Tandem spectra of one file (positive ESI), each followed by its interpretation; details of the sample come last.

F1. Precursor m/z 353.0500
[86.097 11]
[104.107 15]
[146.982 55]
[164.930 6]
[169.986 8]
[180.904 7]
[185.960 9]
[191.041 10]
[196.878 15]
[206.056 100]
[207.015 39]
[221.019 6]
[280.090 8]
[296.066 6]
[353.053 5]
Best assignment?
By mass alone: 104.107 C5H14NO+, 86.097 C5H12N+. Possible markers: 104.107 (choline). Formula candidates: C12H15N2NaO7P+, score 0.12. Retention 15 s.

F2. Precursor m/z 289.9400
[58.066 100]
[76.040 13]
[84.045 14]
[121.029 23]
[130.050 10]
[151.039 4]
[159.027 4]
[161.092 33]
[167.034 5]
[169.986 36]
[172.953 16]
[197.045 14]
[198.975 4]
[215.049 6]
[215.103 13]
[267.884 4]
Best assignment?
By mass alone: 84.045 C4H6NO+, 76.040 C2H6NO2+, 58.066 C3H8N+. Retention 19 s.

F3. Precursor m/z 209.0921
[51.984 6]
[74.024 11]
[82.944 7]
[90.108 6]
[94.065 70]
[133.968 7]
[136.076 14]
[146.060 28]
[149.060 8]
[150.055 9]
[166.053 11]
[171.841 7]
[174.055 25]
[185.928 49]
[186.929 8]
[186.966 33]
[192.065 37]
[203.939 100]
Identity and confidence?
[M+H]+ of C10H12N2O3, probably Kynurenine, Nc1ccccc1C(=O)CC(N)C(=O)O. Retention 29 s.

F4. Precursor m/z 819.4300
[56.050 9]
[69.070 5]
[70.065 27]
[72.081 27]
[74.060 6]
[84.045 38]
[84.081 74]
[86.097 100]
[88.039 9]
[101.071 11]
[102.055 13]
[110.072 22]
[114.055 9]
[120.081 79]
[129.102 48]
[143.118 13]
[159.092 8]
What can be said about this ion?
By mass alone: 159.092 C10H11N2+, 143.118 C7H15N2O+, 129.102 C6H13N2O+, 120.081 C8H10N+, 114.055 C5H8NO2+, 102.055 C4H8NO2+, 101.071 C4H9N2O+, 88.039 C3H6NO2+, 86.097 C5H12N+, 84.081 C5H10N+, 84.045 C4H6NO+, 74.060 C3H8NO+, 72.081 C4H10N+, 70.065 C4H8N+, 56.050 C3H6N+. Possible markers: 120.081 (phenylalanine immonium), 86.097 (leucine or isoleucine immonium), 84.081 (lysine or pipecolate immonium). Retention 249 s.

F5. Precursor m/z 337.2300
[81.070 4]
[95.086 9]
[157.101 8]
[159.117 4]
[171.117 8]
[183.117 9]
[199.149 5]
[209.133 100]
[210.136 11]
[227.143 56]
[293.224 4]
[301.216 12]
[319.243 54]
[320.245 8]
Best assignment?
By mass alone: 95.086 C7H11+. Retention 265 s.

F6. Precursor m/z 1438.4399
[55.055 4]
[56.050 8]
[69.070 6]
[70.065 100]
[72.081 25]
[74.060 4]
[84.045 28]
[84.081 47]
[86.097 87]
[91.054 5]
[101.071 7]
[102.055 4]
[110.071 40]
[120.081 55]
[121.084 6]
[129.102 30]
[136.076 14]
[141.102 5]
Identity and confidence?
By mass alone: 129.102 C6H13N2O+, 120.081 C8H10N+, 110.071 C5H8N3+, 101.071 C4H9N2O+, 86.097 C5H12N+, 84.081 C5H10N+, 84.045 C4H6NO+, 72.081 C4H10N+, 70.065 C4H8N+, 69.070 C5H9+, 56.050 C3H6N+. Possible markers: 120.081 (phenylalanine immonium), 110.071 (histidine immonium), 86.097 (leucine or isoleucine immonium). Retention 271 s.

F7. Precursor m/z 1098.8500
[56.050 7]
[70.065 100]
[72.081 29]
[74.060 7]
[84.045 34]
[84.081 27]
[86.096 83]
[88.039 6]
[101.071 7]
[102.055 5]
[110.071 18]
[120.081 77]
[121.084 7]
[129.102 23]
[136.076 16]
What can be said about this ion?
By mass alone: 136.076 C8H10NO+, 120.081 C8H10N+, 110.071 C5H8N3+, 102.055 C4H8NO2+, 101.071 C4H9N2O+, 88.039 C3H6NO2+, 86.096 C5H12N+, 84.081 C5H10N+, 84.045 C4H6NO+, 74.060 C3H8NO+, 72.081 C4H10N+, 70.065 C4H8N+, 56.050 C3H6N+. Possible markers: 136.076 (tyrosine immonium), 120.081 (phenylalanine immonium), 110.071 (histidine immonium). Retention 273 s.

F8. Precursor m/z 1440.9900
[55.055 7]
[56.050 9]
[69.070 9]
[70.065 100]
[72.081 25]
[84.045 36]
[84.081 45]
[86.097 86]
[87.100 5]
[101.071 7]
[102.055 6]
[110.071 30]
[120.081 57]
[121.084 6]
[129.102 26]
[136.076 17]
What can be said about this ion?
By mass alone: 136.076 C8H10NO+, 129.102 C6H13N2O+, 120.081 C8H10N+, 110.071 C5H8N3+, 102.055 C4H8NO2+, 101.071 C4H9N2O+, 86.097 C5H12N+, 84.081 C5H10N+, 84.045 C4H6NO+, 72.081 C4H10N+, 70.065 C4H8N+, 69.070 C5H9+, 56.050 C3H6N+, 55.055 C4H7+. Possible markers: 136.076 (tyrosine immonium), 120.081 (phenylalanine immonium), 110.071 (histidine immonium). Retention 274 s.

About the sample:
Organism or sample type: Mus musculus
Mass spectrometer: Q Exactive
Preparation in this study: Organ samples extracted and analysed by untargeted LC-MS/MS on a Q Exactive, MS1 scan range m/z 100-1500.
Sample: material: lung; sex: female
Data set: ABX 3D Mouse Plates 22-28
